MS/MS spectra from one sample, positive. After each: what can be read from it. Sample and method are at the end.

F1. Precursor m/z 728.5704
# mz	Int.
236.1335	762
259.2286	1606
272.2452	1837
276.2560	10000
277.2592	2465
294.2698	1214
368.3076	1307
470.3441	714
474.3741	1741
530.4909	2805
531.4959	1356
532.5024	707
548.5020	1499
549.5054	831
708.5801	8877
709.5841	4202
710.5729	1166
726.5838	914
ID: Best ion formula, uncertain: C41H78NO9+. A better scan would help confirm this. It comes off at 7.2 min.

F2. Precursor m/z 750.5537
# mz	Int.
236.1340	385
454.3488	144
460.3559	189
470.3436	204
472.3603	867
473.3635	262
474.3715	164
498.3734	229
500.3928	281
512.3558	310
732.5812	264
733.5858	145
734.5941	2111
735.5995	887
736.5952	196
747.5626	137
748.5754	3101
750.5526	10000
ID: Best ion formula, uncertain: C43H76NO9+. A better scan would help confirm this. It comes off at 7.1 min.

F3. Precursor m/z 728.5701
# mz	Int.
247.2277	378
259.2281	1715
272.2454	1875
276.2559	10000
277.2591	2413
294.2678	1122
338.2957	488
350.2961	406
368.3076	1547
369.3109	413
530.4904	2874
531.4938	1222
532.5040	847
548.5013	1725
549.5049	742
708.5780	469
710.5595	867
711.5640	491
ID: Best ion formula, uncertain: C41H78NO9+. A better scan would help confirm this. It comes off at 7.1 min.

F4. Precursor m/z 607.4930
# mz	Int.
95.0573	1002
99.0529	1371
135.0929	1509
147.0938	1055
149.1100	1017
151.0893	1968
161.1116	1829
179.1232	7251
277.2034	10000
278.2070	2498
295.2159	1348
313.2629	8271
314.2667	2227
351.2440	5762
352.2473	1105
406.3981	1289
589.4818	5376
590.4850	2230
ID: Mass differences fit H2O to 589.4818. It comes off at 7.6 min.

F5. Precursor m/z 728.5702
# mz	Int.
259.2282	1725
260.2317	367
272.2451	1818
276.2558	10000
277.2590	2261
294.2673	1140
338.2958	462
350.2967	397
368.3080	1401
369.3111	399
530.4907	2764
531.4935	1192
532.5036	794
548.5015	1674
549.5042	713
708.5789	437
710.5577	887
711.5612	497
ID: Best ion formula, uncertain: C41H78NO9+. A better scan would help confirm this. It comes off at 7.1 min.

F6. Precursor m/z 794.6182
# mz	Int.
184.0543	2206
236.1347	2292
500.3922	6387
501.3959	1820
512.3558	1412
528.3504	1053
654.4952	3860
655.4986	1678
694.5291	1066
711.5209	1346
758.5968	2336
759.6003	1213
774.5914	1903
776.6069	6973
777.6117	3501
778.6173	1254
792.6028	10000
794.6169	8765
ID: Mass differences fit H2O to 776.6069, 2 H2O to 758.5968. It comes off at 6.9 min.

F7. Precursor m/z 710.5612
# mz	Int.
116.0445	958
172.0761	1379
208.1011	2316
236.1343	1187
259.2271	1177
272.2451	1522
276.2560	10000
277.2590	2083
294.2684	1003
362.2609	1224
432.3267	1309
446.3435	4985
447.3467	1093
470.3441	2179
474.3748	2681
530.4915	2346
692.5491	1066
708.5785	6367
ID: Best ion formula, uncertain: C41H76NO8+. A better scan would help confirm this. It comes off at 7.1 min.

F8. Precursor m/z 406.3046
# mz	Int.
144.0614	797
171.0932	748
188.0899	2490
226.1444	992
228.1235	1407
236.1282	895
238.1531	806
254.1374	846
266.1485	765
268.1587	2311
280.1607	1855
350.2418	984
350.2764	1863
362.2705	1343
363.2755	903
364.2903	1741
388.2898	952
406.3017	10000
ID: Mass differences fit C4H8 to 350.2418. It comes off at 7.2 min.

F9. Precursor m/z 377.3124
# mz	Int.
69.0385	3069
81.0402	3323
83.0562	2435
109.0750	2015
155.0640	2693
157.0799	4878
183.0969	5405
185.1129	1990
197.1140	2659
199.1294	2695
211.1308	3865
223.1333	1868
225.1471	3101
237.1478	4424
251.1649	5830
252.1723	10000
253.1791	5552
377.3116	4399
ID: No confident match or formula. It comes off at 7.3 min.

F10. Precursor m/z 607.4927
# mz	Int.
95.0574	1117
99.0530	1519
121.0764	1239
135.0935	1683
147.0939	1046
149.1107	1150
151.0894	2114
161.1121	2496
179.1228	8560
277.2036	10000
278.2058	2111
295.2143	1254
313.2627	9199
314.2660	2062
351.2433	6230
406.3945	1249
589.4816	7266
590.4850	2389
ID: Mass differences fit H2O to 589.4816. Small ions: 121.0764 C7H9N2+. It comes off at 7.6 min.

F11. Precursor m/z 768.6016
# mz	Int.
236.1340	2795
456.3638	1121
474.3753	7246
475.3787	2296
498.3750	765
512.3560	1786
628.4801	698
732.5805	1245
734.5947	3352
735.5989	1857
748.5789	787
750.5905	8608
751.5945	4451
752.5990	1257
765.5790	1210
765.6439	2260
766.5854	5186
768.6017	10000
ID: Mass differences fit H2O to 750.5905, 2 H2O to 732.5805. It comes off at 7.3 min.

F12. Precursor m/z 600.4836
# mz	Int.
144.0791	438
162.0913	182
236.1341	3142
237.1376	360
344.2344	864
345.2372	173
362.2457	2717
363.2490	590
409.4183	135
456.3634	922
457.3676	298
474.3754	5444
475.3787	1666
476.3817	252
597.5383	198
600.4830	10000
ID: Best ion formula, uncertain: C34H66NO7+. It comes off at 6.7 min.

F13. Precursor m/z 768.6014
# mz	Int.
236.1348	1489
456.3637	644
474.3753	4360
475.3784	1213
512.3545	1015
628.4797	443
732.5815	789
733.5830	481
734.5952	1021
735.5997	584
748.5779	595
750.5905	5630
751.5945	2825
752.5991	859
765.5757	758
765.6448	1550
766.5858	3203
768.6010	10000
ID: Mass differences fit H2O to 750.5905, 2 H2O to 732.5815. It comes off at 7.3 min.

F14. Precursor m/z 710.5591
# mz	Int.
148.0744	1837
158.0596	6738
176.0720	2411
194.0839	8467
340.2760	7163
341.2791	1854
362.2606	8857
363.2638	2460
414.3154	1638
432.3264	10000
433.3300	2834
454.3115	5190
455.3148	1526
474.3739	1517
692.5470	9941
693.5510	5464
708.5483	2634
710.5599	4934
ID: Best ion formula, uncertain: C41H76NO8+. A better scan would help confirm this. It comes off at 7.3 min.

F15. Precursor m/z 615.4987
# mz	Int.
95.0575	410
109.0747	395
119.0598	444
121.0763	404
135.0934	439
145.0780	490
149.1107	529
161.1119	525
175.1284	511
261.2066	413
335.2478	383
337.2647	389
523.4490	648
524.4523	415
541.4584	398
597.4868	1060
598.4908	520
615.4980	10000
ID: Mass differences fit H2O to 597.4868. Small ions: 121.0763 C7H9N2+, 119.0598 C7H7N2+. It comes off at 7.3 min.

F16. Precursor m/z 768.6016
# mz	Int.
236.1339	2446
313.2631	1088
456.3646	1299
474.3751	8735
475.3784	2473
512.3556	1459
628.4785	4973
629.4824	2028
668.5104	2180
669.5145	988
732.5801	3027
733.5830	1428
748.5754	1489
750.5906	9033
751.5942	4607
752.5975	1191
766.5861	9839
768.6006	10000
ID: Mass differences fit H2O to 750.5906, 2 H2O to 732.5801. It comes off at 6.8 min.

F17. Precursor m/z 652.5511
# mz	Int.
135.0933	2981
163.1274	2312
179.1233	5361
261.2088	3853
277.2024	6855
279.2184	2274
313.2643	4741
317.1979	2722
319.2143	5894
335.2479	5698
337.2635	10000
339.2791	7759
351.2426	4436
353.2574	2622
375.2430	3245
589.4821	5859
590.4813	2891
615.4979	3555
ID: No annotation. It comes off at 7.6 min.

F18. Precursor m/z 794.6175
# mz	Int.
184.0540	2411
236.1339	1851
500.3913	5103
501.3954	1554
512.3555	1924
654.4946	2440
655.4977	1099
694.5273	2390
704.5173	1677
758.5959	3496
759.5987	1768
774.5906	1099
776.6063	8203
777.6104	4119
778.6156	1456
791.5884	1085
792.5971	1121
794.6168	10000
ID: Mass differences fit H2O to 776.6063, 2 H2O to 758.5959. It comes off at 6.8 min.

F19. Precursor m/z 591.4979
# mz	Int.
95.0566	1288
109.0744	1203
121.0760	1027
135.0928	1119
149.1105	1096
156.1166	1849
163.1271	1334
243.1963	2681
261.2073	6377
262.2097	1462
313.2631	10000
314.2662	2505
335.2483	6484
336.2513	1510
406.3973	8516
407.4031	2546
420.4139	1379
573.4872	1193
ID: Mass differences fit H2O to 573.4872. Small ions: 121.0760 C7H9N2+. It comes off at 7.5 min.

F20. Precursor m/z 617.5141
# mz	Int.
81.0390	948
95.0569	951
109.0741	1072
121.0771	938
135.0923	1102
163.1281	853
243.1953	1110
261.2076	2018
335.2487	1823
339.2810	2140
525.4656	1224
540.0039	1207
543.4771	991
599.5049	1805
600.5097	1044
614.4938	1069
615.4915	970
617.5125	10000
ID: Unknown. It comes off at 7.5 min.

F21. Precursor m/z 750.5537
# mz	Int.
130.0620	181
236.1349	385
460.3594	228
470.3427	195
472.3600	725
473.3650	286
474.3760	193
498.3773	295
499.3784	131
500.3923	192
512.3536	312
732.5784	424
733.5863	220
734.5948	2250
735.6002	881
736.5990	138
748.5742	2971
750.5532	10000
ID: Best ion formula, uncertain: C43H76NO9+. A better scan would help confirm this. It comes off at 7.1 min.

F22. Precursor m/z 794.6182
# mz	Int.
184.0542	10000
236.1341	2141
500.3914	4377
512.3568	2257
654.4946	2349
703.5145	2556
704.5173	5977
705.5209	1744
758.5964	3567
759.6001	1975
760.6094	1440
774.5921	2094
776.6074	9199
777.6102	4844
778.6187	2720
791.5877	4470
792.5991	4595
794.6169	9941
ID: Mass differences fit H2O to 776.6074, 2 H2O to 758.5964. It comes off at 6.7 min.

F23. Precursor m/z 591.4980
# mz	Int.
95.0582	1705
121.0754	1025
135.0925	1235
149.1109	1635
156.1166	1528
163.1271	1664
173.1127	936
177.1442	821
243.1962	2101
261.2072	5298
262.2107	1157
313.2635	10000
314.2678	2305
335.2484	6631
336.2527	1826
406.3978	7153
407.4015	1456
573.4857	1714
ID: Mass differences fit H2O to 573.4857. Small ions: 121.0754 C7H9N2+. It comes off at 7.5 min.

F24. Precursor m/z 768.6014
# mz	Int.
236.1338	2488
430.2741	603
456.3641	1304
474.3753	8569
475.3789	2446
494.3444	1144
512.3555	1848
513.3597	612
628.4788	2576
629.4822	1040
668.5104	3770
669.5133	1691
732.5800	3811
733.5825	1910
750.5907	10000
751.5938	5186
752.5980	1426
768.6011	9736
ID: Mass differences fit H2O to 750.5907, 2 H2O to 732.5800. It comes off at 6.8 min.

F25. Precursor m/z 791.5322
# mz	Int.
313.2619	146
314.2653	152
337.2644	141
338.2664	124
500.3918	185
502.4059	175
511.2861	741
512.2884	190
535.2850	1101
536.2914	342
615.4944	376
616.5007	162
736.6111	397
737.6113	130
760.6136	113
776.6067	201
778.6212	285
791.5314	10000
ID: Best ion formula, uncertain: C45H75O11+. This ion alone may not settle the call. It comes off at 7.7 min.

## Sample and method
Organism or sample type: Cortinarius caperatus
Mass spectrometer: impact HD
Sample: extract: methanol; material: mushroom fruiting body tissue; setting: wild collected, mushroom festival, rural
Study: Mount Pisgah Mushrooms 2019 Samples
MassIVE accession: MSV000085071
